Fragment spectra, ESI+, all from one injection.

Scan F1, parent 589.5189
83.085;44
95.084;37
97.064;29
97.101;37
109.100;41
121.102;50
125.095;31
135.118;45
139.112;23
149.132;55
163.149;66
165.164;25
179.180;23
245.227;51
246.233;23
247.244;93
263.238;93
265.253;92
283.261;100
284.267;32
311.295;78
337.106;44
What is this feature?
Tentative composition C38H69O4+. This ion alone may not settle the call. RT = 9.0 min.
Assigned peaks: 83.085 C6H11+; 95.084 C7H11+; 97.064 C6H9O+; 97.101 C7H13+; 109.100 C8H13+; 121.102 C9H13+; 125.095 C8H13O+; 135.118 C10H15+; 139.112 C9H15O+; 149.132 C11H17+; 163.149 C12H19+; 165.164 C12H21+; 179.180 C13H23+; 245.227 C18H29+; 247.244 C18H31+; 263.238 C18H31O+; 265.253 C18H33O+; 283.261 C18H35O2+; 311.295 C20H39O2+

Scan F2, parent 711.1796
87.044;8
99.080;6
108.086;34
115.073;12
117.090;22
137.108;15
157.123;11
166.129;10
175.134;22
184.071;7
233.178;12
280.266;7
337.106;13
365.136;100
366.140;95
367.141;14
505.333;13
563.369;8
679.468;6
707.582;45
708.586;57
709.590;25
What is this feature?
Small ions: 137.108 C8H13N2+, 87.044 C4H7O2+. No formula scored well. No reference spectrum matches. RT = 9.1 min

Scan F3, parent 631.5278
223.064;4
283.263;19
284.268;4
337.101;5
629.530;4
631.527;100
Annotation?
Formula candidates: C35H71N2O7+ 0.14. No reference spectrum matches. RT = 9.1 min

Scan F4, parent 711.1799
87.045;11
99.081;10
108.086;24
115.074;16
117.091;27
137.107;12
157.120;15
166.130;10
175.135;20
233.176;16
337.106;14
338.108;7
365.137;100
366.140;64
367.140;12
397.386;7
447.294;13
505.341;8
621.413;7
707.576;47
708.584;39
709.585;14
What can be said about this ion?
Small ions: 87.045 C4H7O2+. No formula scored well. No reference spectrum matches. RT = 9.2 min

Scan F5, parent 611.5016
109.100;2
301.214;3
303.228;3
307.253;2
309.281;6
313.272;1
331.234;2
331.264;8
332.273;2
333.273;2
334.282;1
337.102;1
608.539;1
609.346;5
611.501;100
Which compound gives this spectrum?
A weak lead: FA 18:2 methyl ester, C19H34O2, [2M+Na]+. This ion alone may not settle the call. RT = 9.2 min.
Assigned peaks: 303.228 C18H32NaO2+; 309.281 C20H37O2+; 313.272 C19H37O3+; 611.501 precursor

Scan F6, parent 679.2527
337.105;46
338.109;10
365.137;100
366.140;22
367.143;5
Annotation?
Formula candidates: C40H39O10+ 0.13. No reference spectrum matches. RT = 9.2 min

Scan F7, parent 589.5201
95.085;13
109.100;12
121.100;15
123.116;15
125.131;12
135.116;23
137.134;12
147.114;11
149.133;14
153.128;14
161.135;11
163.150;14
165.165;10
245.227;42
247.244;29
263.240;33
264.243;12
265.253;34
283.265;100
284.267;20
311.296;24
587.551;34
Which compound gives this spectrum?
Formula candidates: C38H69O4+ 0.63. If right, neutral C38H68O4, [M+H]+. If C38H69O4+: peaks explained: 311.296 C20H39O2+, 283.265 C18H35O2+, 265.253 C18H33O+, 263.240 C18H31O+, 247.244 C18H31+, 245.227 C18H29+, 165.165 C12H21+, 163.150 C12H19+, 153.128 C10H17O+, 149.133 C11H17+, 137.134 C10H17+, 135.116 C10H15+, 125.131 C9H17+, 123.116 C9H15+, 121.100 C9H13+, 109.100 C8H13+, 95.085 C7H11+. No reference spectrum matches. RT = 9.6 min

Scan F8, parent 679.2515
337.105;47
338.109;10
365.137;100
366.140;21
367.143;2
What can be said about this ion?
Formula candidates: C40H39O10+ 0.12. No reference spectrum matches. RT = 9.8 min

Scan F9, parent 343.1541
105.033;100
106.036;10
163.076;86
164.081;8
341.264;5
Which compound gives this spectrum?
Tentatively Di(propylene glycol) dibenzoate, CC(COCC(C)OC(=O)c1ccccc1)OC(=O)c1ccccc1 (C20H22O5, [M+H]+). RT = 10.0 min.
Assigned peaks: 105.033 C7H5O+; 163.076 C10H11O2+
Chance of each structure for C20H22O5 [M+H]+: 0.61 Di(propylene glycol) dibenzoate, CC(COCC(C)OC(=O)c1ccccc1)OC(=O)c1ccccc1; 0.11 2-(2-benzoyloxypropoxy)propyl benzoate, CC(COC(=O)c1ccccc1)OCC(C)OC(=O)c1ccccc1; 0.10 3-(3-benzoyloxypropoxy)propyl benzoate, O=C(OCCCOCCCOC(=O)c1ccccc1)c1ccccc1; 0.09 2-(1-benzoyloxypropan-2-yloxy)propyl benzoate, CC(COC(=O)c1ccccc1)OC(C)COC(=O)c1ccccc1; 0.09 none of these

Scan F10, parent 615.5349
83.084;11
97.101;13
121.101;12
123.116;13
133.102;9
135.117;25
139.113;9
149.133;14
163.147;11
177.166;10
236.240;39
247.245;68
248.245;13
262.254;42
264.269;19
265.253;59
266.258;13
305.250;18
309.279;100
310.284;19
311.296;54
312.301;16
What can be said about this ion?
[M+Na]+ of C38H72O4; a weak lead is ethyl 12-[(Z)-octadec-9-enoyl]oxyoctadecanoate, CCCCCCCCC=CCCCCCCCC(=O)OC(CCCCCC)CCCCCCCCCCC(=O)OCC or something close to it. Likely class: Fatty Acyls. This ion alone may not settle the call. RT = 10.1 min.
Assigned peaks: 83.084 C6H11+; 97.101 C7H13+; 121.101 C9H13+; 133.102 C10H13+; 135.117 C10H15+; 139.113 C9H15O+; 149.133 C11H17+; 177.166 C13H21+; 247.245 C18H31+; 305.250 C20H33O2+; 311.296 C20H39O2+

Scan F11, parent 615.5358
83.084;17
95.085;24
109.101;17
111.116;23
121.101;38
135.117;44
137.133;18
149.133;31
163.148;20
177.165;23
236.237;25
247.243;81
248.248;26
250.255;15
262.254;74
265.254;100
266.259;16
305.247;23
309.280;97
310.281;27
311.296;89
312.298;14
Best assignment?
[M+Na]+ of C38H72O4; a weak lead is ethyl 12-[(Z)-octadec-9-enoyl]oxyoctadecanoate, CCCCCCCCC=CCCCCCCCC(=O)OC(CCCCCC)CCCCCCCCCCC(=O)OCC or something close to it. Likely class: Fatty Acyls. This ion alone may not settle the call. RT = 10.1 min.
Assigned peaks: 111.116 C8H15+; 135.117 C10H15+; 137.133 C10H17+; 149.133 C11H17+; 163.148 C12H19+; 177.165 C13H21+; 311.296 C20H39O2+

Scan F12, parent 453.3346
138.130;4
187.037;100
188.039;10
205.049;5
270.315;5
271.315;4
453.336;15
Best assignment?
Tentative composition C28H46NaO3+. RT = 10.2 min.
Assigned peaks: 187.037 C9H8NaO3+; 453.336 precursor
Chance of each structure for C28H46O3 [M+Na]+: 0.11 Cc1c(O)cc2c(c1C=O)OC(C)(CCCC(C)CCCC(C)CCCC(C)C)CC2; 0.10 Cc1cc(O)c(C=O)c2c1OC(C)(CCCC(C)CCCC(C)CCCC(C)C)CC2; 0.06 CC(=O)c1c(O)ccc2c1OC(C)(CCCC(C)CCCC(C)CCCC(C)C)CC2; 0.04 CC(=O)c1cc2c(cc1O)OC(C)(CCCC(C)CCCC(C)CCCC(C)C)CC2; 0.69 none of these

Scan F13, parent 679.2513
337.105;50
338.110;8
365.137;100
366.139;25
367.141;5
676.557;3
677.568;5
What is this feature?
Formula candidates: C40H39O10+ 0.16. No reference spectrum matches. RT = 10.3 min

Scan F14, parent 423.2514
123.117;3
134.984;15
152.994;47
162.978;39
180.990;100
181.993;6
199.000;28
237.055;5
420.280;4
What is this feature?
Tentatively dibutyl 2-dibutoxyphosphorylbutanedioate, CCCCOC(=O)CC(C(=O)OCCCC)P(=O)(OCCCC)OCCCC (C20H39O7P, [M+H]+). This scan alone may not settle the call. RT = 10.6 min.
Assigned peaks: 134.984 C3H4O4P+; 152.994 C3H6O5P+; 162.978 C4H4O5P+; 180.990 C4H6O6P+; 199.000 C4H8O7P+; 237.055 C8H14O6P+
Chance of each structure for C20H39O7P [M+H]+: 0.58 dibutyl 2-dibutoxyphosphorylbutanedioate, CCCCOC(=O)CC(C(=O)OCCCC)P(=O)(OCCCC)OCCCC; 0.42 none of these

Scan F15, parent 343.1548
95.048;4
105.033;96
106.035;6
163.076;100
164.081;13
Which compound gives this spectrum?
Tentatively Di(propylene glycol) dibenzoate, CC(COCC(C)OC(=O)c1ccccc1)OC(=O)c1ccccc1 (C20H22O5, [M+H]+). RT = 10.6 min.
Assigned peaks: 95.048 C6H7O+; 105.033 C7H5O+; 163.076 C10H11O2+
Chance of each structure for C20H22O5 [M+H]+: 0.61 Di(propylene glycol) dibenzoate, CC(COCC(C)OC(=O)c1ccccc1)OC(=O)c1ccccc1; 0.11 2-(2-benzoyloxypropoxy)propyl benzoate, CC(COC(=O)c1ccccc1)OCC(C)OC(=O)c1ccccc1; 0.10 3-(3-benzoyloxypropoxy)propyl benzoate, O=C(OCCCOCCCOC(=O)c1ccccc1)c1ccccc1; 0.09 2-(1-benzoyloxypropan-2-yloxy)propyl benzoate, CC(COC(=O)c1ccccc1)OC(C)COC(=O)c1ccccc1; 0.09 none of these

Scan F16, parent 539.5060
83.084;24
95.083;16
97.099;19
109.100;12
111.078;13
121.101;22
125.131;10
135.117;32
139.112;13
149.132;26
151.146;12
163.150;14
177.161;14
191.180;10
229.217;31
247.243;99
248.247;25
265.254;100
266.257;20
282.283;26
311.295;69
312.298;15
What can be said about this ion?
Tentative composition C34H67O4+. Likely class: Fatty Acyls. RT = 10.7 min.
Assigned peaks: 83.084 C6H11+; 109.100 C8H13+; 121.101 C9H13+; 135.117 C10H15+; 139.112 C9H15O+; 149.132 C11H17+; 163.150 C12H19+; 191.180 C14H23+; 229.217 C14H29O2+; 247.243 C18H31+; 265.254 C18H33O+; 311.295 C20H39O2+

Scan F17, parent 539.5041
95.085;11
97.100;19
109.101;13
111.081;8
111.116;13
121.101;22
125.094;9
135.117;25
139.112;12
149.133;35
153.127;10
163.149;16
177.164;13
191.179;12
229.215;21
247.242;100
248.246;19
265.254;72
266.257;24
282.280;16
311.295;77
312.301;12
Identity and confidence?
Tentative composition C34H67O4+. RT = 10.7 min.
Assigned peaks: 95.085 C7H11+; 97.100 C7H13+; 109.101 C8H13+; 111.081 C7H11O+; 111.116 C8H15+; 121.101 C9H13+; 135.117 C10H15+; 139.112 C9H15O+; 149.133 C11H17+; 153.127 C10H17O+; 163.149 C12H19+; 177.164 C13H21+; 191.179 C14H23+; 229.215 C14H29O2+; 247.242 C18H31+; 265.254 C18H33O+; 311.295 C20H39O2+

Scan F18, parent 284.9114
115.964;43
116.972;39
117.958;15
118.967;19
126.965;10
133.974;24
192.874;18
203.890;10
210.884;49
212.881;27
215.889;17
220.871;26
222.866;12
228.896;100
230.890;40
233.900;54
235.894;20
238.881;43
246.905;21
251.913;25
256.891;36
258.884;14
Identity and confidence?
Reads as inorganic or metal-containing ion. RT = 10.8 min

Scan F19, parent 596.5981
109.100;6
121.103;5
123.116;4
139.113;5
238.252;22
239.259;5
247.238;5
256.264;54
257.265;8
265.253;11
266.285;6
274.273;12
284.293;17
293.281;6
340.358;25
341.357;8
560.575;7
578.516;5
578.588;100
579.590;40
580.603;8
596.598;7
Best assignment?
A weak lead: Cer 38:0;O2, C38H77NO3, [M+H]+. RT = 10.8 min.
Assigned peaks: 109.100 C8H13+; 121.103 C9H13+; 123.116 C9H15+; 139.113 C9H15O+; 238.252 C16H32N+; 256.264 C16H34NO+; 265.253 C18H33O+; 266.285 C18H36N+; 274.273 C16H36NO2+; 284.293 C18H38NO+; 293.281 C20H37O+; 340.358 C22H46NO+; 560.575 C38H74NO+ (2 H2O lost); 578.588 C38H76NO2+ (H2O lost); 596.598 precursor

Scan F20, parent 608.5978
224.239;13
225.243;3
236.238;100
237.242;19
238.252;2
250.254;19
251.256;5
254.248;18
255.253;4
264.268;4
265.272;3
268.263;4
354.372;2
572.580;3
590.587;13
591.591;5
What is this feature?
A weak lead: Cer 39:1;O2, C39H77NO3, [M+H]+. RT = 10.8 min.
Assigned peaks: 224.239 C15H30N+; 236.238 C16H30N+; 250.254 C17H32N+; 254.248 C16H32NO+; 264.268 C18H34N+; 268.263 C17H34NO+; 590.587 C39H76NO2+ (H2O lost)

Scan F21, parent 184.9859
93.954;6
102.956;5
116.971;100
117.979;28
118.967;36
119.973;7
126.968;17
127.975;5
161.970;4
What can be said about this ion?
Reads as inorganic or metal-containing ion. RT = 11.1 min

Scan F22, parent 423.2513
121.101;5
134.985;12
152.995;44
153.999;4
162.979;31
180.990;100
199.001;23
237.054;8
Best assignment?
Tentatively dibutyl 2-dibutoxyphosphorylbutanedioate, CCCCOC(=O)CC(C(=O)OCCCC)P(=O)(OCCCC)OCCCC (C20H39O7P, [M+H]+). This scan alone may not settle the call. RT = 11.1 min.
Assigned peaks: 121.101 C9H13+; 134.985 C3H4O4P+; 152.995 C3H6O5P+; 162.979 C4H4O5P+; 180.990 C4H6O6P+; 237.054 C8H14O6P+
Chance of each structure for C20H39O7P [M+H]+: 0.58 dibutyl 2-dibutoxyphosphorylbutanedioate, CCCCOC(=O)CC(C(=O)OCCCC)P(=O)(OCCCC)OCCCC; 0.42 none of these

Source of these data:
Mass spectrometer: maXis
Sample metadata: run type: blank; method: C18 RP-UPLC maXis Impact positive mode
Tags: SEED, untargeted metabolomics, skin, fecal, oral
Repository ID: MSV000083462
